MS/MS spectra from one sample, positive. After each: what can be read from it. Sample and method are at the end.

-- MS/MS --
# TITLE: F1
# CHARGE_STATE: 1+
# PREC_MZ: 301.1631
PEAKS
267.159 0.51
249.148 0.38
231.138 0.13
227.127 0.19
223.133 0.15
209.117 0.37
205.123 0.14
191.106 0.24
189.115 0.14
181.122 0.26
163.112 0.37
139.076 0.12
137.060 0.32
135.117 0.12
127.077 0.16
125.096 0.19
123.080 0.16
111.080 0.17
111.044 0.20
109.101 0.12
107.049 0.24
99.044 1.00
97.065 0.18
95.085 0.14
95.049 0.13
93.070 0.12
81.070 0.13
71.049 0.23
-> Best ion formula, uncertain: C15H25O6+. A better scan would help confirm this. tR 2.8 min.
Peak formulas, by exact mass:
71.049 = C4H7O+
81.070 = C6H9+
93.070 = C7H9+
95.049 = C6H7O+
95.085 = C7H11+
97.065 = C6H9O+
99.044 = C5H7O2+
107.049 = C7H7O+
109.101 = C8H13+
111.044 = C6H7O2+
111.080 = C7H11O+
135.117 = C10H15+
137.060 = C8H9O2+
139.076 = C8H11O2+
163.112 = C11H15O+
181.122 = C11H17O2+
191.106 = C12H15O2+
205.123 = C13H17O2+ (C2H8O4 lost)
209.117 = C12H17O3+ (C3H8O3 lost)
223.133 = C13H19O3+ (C2H6O3 lost)
227.127 = C12H19O4+ (C3H6O2 lost)

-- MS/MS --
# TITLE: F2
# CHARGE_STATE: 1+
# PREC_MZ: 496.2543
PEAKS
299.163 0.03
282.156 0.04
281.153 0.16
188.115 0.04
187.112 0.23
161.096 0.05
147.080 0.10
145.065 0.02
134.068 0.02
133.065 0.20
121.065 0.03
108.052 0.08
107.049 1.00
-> Tentatively OCC1OC(OC(CCc2ccc(O)cc2)CC(O)CCc2ccc(O)cc2)C(O)C(O)C1O or a related isomer (C25H34O9, [M+NH4]+). tR 2.7 min.
Peak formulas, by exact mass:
107.049 = C7H7O+
133.065 = C9H9O+
147.080 = C10H11O+
161.096 = C11H13O+
187.112 = C13H15O+
Ranked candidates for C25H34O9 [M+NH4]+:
0.52 OCC1OC(OC(CCc2ccc(O)cc2)CC(O)CCc2ccc(O)cc2)C(O)C(O)C1O
0.06 OCC1OC(OC(CCc2ccc(O)cc2)C(O)CCCc2ccc(O)cc2)C(O)C(O)C1O
0.42 not listed

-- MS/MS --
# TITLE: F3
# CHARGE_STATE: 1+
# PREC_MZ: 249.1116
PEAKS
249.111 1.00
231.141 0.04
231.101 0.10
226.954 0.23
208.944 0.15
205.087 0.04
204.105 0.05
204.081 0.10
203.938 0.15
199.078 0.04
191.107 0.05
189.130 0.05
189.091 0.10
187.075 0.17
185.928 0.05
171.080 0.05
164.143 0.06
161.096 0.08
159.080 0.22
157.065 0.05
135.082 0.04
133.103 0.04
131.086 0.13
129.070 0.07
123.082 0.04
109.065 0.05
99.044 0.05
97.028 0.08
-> Composition C14H17O4+; not identified further. tR 2.7 min.
Peak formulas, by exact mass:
97.028 = C5H5O2+
99.044 = C5H7O2+
109.065 = C7H9O+
129.070 = C10H9+
131.086 = C10H11+
157.065 = C11H9O+ (C3H8O3 lost)
159.080 = C11H11O+ (C3H6O3 lost)
161.096 = C11H13O+ (C3H4O3 lost)
171.080 = C12H11O+ (C2H6O3 lost)
187.075 = C12H11O2+ (C2H6O2 lost)
189.091 = C12H13O2+ (C2H4O2 lost)
191.107 = C12H15O2+ (C2H2O2 lost)
231.101 = C14H15O3+ (H2O lost)
249.111 = C14H17O4+ precursor

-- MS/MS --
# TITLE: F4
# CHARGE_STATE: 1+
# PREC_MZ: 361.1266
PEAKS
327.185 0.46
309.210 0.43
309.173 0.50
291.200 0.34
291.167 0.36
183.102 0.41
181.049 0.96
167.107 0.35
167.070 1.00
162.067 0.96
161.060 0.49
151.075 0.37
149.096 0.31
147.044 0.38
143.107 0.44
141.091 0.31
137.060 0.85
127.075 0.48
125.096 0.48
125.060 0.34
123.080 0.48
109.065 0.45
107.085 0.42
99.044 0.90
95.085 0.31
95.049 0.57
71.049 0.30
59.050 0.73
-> Best ion formula, uncertain: C19H21O7+. tR 2.7 min.
Peak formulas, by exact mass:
59.050 = C3H7O+
71.049 = C4H7O+
95.049 = C6H7O+
95.085 = C7H11+
99.044 = C5H7O2+
107.085 = C8H11+
109.065 = C7H9O+
125.060 = C7H9O2+
127.075 = C7H11O2+
137.060 = C8H9O2+
141.091 = C8H13O2+
143.107 = C8H15O2+
147.044 = C9H7O2+
149.096 = C10H13O+
151.075 = C9H11O2+
161.060 = C10H9O2+
167.070 = C9H11O3+
167.107 = C10H15O2+
181.049 = C9H9O4+
183.102 = C10H15O3+

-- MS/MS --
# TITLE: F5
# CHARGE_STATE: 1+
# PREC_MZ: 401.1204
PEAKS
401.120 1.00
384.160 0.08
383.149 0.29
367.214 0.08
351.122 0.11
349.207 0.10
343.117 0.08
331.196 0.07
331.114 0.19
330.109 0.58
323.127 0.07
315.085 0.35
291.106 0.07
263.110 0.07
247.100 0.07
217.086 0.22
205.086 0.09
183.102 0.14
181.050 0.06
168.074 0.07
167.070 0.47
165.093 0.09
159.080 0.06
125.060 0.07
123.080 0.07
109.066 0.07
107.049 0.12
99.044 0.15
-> Reads as metal adduct ion. tR 2.7 min.

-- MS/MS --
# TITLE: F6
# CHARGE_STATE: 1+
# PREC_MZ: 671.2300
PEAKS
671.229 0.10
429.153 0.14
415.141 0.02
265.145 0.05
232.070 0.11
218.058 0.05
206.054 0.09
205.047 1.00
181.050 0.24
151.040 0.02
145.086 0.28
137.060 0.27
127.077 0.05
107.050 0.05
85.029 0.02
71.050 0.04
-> Candidate ion formulas, none certain: C29H39N2O16+ (score 0.10, explains 94%). tR 2.7 min.

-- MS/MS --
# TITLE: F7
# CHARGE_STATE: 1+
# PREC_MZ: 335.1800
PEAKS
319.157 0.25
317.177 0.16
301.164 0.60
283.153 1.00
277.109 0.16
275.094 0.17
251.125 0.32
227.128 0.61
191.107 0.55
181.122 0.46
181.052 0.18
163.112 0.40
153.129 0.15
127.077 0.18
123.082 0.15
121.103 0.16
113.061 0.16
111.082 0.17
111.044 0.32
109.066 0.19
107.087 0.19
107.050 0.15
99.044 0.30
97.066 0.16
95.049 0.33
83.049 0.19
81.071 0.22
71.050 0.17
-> Low-mass fragments fit 113.061 C6H9O2+, 107.087 C8H11+, 107.050 C7H7O+, 97.066 C6H9O+, 81.071 C6H9+, 71.050 C4H7O+. tR 2.8 min.

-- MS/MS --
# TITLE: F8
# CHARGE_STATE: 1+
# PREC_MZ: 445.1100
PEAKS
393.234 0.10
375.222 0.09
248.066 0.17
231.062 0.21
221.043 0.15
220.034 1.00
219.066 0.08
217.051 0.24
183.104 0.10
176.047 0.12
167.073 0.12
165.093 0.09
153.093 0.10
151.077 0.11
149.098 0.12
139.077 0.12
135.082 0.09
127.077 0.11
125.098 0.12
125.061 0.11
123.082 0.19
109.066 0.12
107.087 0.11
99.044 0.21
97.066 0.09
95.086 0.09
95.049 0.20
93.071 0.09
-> Low-mass fragments fit 109.066 C7H9O+, 107.087 C8H11+, 97.066 C6H9O+, 95.086 C7H11+, 93.071 C7H9+. tR 2.7 min.

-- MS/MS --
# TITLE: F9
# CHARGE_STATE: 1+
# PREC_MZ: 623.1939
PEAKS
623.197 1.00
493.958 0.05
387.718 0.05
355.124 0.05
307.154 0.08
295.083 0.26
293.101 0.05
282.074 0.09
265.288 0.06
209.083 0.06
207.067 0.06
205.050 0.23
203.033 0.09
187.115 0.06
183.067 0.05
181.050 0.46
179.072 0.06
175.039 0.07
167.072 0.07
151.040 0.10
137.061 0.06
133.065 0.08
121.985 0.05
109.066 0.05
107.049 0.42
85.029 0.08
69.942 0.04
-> Best ion formula, uncertain: C27H36NaO15+. This ion alone may not settle the call. tR 2.7 min.
Peak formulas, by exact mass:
85.029 = C4H5O2+
107.049 = C7H7O+
133.065 = C9H9O+
137.061 = C8H9O2+
167.072 = C9H11O3+
175.039 = C10H7O3+
179.072 = C10H11O3+
181.050 = C9H9O4+
203.033 = C11H7O4+
205.050 = C11H9O4+
209.083 = C11H13O4+
295.083 = C14H15O7+
355.124 = C13H23O11+
623.197 = C27H36NaO15+ precursor

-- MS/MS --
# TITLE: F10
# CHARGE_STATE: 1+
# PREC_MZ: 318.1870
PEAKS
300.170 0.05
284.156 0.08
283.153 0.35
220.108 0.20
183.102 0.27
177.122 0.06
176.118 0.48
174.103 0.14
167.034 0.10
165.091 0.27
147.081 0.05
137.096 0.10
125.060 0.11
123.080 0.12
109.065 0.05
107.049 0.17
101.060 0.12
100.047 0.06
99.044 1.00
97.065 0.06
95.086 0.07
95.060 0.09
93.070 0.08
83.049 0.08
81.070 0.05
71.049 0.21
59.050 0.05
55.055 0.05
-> Low-mass fragments fit 95.086 C7H11+, 95.060 C5H7N2+, 93.070 C7H9+, 81.070 C6H9+. tR 2.7 min.

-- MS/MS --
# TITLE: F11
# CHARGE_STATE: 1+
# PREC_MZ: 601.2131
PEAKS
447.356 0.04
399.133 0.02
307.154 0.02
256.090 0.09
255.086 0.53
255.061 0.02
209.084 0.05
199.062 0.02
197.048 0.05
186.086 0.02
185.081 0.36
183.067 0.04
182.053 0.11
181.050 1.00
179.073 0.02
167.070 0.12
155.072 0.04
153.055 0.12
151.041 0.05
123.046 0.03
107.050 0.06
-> Best ion formula, uncertain: C27H37O15+. tR 2.7 min.
Peak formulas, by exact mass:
107.050 = C7H7O+
153.055 = C8H9O3+
167.070 = C9H11O3+
181.050 = C9H9O4+
185.081 = C9H13O4+
255.086 = C12H15O6+

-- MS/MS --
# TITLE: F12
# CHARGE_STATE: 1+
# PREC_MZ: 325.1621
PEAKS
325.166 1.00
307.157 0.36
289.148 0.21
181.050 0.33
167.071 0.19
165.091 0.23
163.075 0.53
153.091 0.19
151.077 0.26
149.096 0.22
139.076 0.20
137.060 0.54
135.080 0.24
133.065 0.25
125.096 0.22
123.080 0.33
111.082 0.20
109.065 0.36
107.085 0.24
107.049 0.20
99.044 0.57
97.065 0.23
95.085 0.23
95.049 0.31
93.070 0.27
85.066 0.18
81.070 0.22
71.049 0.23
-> Low-mass fragments fit 111.082 C7H11O+, 107.085 C8H11+, 95.085 C7H11+, 93.070 C7H9+, 85.066 C5H9O+, 81.070 C6H9+. Candidate ion formulas, none certain: C17H25O6+ (score 0.14, explains 90%). tR 2.7 min.

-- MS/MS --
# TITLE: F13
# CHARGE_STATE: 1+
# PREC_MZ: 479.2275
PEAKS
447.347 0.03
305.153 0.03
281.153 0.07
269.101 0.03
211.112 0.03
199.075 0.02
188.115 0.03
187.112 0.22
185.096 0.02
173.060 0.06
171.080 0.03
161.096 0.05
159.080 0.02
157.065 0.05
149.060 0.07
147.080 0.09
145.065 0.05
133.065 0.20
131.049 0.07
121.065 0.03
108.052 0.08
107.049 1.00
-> Tentatively OCC1OC(OC(CCc2ccc(O)cc2)CC(O)CCc2ccc(O)cc2)C(O)C(O)C1O or a related isomer (C25H34O9, [M+H]+). tR 2.7 min.
Peak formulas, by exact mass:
107.049 = C7H7O+
131.049 = C9H7O+
133.065 = C9H9O+
145.065 = C10H9O+
147.080 = C10H11O+
149.060 = C9H9O2+
157.065 = C11H9O+
161.096 = C11H13O+
173.060 = C11H9O2+
187.112 = C13H15O+
281.153 = C19H21O2+
Ranked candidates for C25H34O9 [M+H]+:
0.60 OCC1OC(OC(CCc2ccc(O)cc2)CC(O)CCc2ccc(O)cc2)C(O)C(O)C1O
0.05 OCC1OC(OC(CCCCc2ccc(O)c(O)c2)CCc2ccc(O)cc2)C(O)C(O)C1O
0.35 not listed

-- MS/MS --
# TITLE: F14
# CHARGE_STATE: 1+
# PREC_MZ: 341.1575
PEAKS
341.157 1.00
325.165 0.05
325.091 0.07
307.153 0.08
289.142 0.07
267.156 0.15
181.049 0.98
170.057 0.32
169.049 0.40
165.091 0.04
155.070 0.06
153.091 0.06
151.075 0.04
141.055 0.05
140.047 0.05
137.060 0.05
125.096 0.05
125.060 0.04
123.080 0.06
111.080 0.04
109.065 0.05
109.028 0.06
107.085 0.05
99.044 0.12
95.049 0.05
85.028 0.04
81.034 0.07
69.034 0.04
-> Best ion formula, uncertain: C15H26NaO7+. This ion alone may not settle the call. tR 2.7 min.
Peak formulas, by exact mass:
69.034 = C4H5O+
81.034 = C5H5O+
85.028 = C4H5O2+
95.049 = C6H7O+
99.044 = C5H7O2+
107.085 = C8H11+
109.028 = C6H5O2+
109.065 = C7H9O+
111.080 = C7H11O+
125.060 = C7H9O2+
137.060 = C8H9O2+
141.055 = C7H9O3+
151.075 = C9H11O2+
153.091 = C9H13O2+
155.070 = C8H11O3+
165.091 = C10H13O2+
169.049 = C8H9O4+
181.049 = C9H9O4+
267.156 = C13H24NaO4+ (C2H2O3 lost)
341.157 = C15H26NaO7+ precursor

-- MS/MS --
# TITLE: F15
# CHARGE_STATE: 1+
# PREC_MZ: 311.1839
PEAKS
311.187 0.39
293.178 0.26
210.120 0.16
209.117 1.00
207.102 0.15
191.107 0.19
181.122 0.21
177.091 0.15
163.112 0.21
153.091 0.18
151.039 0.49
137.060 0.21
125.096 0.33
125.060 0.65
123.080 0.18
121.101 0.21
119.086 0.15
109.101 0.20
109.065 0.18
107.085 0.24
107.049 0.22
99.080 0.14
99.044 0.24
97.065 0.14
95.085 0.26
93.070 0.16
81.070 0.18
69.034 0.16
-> Best ion formula, uncertain: C17H27O5+. This ion alone may not settle the call. tR 2.8 min.
Peak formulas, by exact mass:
69.034 = C4H5O+
81.070 = C6H9+
93.070 = C7H9+
95.085 = C7H11+
97.065 = C6H9O+
99.044 = C5H7O2+
99.080 = C6H11O+
107.049 = C7H7O+
107.085 = C8H11+
109.065 = C7H9O+
109.101 = C8H13+
119.086 = C9H11+
121.101 = C9H13+
125.060 = C7H9O2+
137.060 = C8H9O2+
151.039 = C8H7O3+
153.091 = C9H13O2+
163.112 = C11H15O+
177.091 = C11H13O2+
181.122 = C11H17O2+
191.107 = C12H15O2+
207.102 = C12H15O3+
209.117 = C12H17O3+
311.187 = C17H27O5+ precursor

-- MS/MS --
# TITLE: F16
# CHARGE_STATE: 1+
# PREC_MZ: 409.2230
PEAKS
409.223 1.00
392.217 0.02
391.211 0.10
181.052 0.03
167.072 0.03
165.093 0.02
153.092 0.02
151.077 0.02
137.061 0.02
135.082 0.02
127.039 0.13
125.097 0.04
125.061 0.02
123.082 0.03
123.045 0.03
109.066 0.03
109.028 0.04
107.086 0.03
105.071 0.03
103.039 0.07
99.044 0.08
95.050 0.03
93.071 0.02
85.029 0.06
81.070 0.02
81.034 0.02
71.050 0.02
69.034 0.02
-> Best ion formula, uncertain: C20H34NaO7+. A better scan would help confirm this. tR 2.7 min.
Peak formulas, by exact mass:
69.034 = C4H5O+
71.050 = C4H7O+
81.034 = C5H5O+
81.070 = C6H9+
85.029 = C4H5O2+
93.071 = C7H9+
95.050 = C6H7O+
99.044 = C5H7O2+
103.039 = C4H7O3+
105.071 = C8H9+
107.086 = C8H11+
109.028 = C6H5O2+
109.066 = C7H9O+
123.045 = C7H7O2+
125.061 = C7H9O2+
127.039 = C6H7O3+
137.061 = C8H9O2+
391.211 = C20H32NaO6+ (H2O lost)
409.223 = C20H34NaO7+ precursor

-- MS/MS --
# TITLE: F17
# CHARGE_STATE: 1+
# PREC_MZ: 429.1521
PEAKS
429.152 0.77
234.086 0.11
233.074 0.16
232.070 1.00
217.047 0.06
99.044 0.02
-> Tentatively COc1cc(C(O)C(CO)Oc2c(OC)cc(C=CCO)cc2OC)ccc1O (C21H26O8, [M+Na]+). tR 2.7 min.
Peak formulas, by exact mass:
217.047 = C10H10NaO4+
429.152 = C21H26NaO8+ precursor
Ranked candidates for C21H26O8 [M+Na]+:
0.59 COc1cc(C(O)C(CO)Oc2c(OC)cc(C=CCO)cc2OC)ccc1O
0.04 COc1ccc(C(O)C(CO)Oc2c(OC)cc(C=CCO)cc2OC)cc1O
0.37 not listed

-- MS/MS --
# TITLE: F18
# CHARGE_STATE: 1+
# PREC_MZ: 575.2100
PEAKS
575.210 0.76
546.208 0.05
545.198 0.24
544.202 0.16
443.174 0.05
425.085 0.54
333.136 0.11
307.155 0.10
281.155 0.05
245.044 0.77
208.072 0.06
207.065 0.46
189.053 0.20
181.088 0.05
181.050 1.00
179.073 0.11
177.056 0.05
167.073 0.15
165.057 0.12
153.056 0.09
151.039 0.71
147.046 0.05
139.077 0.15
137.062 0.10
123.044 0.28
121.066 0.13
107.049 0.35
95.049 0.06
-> Best ion formula, uncertain: C27H36NaO12+. tR 2.7 min.
Peak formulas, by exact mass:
95.049 = C6H7O+
107.049 = C7H7O+
121.066 = C8H9O+
123.044 = C7H7O2+
151.039 = C8H7O3+
181.050 = C9H9O4+
189.053 = C9H10NaO3+
207.065 = C11H11O4+
281.155 = C19H21O2+
307.155 = C17H23O5+
545.198 = C26H34NaO11+ (CH2O lost)
575.210 = C27H36NaO12+ precursor

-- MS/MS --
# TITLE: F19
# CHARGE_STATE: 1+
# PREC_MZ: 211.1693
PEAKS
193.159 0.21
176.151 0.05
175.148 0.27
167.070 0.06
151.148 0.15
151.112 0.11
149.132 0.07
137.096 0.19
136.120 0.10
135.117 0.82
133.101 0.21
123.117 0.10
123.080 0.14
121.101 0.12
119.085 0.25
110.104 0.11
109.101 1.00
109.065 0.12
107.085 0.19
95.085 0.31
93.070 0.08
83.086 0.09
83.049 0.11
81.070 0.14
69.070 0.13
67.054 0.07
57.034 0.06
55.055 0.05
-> C13H23O2+; most likely C13H22O2 as [M+H]+. No structure assigned. tR 2.7 min.
Peak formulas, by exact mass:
55.055 = C4H7+
57.034 = C3H5O+
67.054 = C5H7+
69.070 = C5H9+
81.070 = C6H9+
83.049 = C5H7O+
83.086 = C6H11+
93.070 = C7H9+
95.085 = C7H11+
107.085 = C8H11+
109.065 = C7H9O+
109.101 = C8H13+
121.101 = C9H13+ (C4H10O2 lost)
123.117 = C9H15+ (C4H8O2 lost)
133.101 = C10H13+ (C3H10O2 lost)
135.117 = C10H15+ (C3H8O2 lost)
137.096 = C9H13O+ (C4H10O lost)
149.132 = C11H17+ (C2H6O2 lost)
151.112 = C10H15O+ (C3H8O lost)
151.148 = C11H19+ (C2H4O2 lost)
175.148 = C13H19+ (2 H2O lost)
193.159 = C13H21O+ (H2O lost)

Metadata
Organism or sample type: Homo sapiens
Acquired on: Q Exactive
Preparation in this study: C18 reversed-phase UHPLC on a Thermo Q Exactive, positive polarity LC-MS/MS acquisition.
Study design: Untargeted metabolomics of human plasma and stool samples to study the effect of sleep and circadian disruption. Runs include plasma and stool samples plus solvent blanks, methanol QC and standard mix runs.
This injection: method: C18 RP-UHPLC, positive mode, Q Exactive; material: feces
Data set: ONR HumanStudy
